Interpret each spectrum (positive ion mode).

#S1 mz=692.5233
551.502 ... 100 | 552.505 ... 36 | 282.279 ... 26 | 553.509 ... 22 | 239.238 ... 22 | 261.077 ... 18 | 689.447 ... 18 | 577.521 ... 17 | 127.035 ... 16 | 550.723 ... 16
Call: Ion formula C37H75NO8P+; adduct and structure open. Retention time: 531 s.

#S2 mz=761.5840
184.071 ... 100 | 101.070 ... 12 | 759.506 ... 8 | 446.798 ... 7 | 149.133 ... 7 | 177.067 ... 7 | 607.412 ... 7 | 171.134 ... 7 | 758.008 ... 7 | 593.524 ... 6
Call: Fragments with one fitting formula: 149.133 C11H17+, 101.070 C4H9N2O+. Retention time: 572 s.

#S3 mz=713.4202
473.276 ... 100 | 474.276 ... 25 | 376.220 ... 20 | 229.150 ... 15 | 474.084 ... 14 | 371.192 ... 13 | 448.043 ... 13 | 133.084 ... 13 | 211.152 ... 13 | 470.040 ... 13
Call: No confident match or formula. Retention time: 299 s.

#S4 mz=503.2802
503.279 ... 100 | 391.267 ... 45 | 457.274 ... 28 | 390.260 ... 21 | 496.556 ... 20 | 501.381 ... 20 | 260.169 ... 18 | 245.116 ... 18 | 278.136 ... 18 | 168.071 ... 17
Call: Losses from the precursor: CH2O2 to 457.274. Retention time: 628 s.

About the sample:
Species named by the depositors: Homo sapiens
Instrument: maXis
Preparation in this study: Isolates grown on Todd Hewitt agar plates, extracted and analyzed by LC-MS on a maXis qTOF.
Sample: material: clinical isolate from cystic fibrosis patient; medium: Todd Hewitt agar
Title: CF Strains Todd Hewitt Agar
Repository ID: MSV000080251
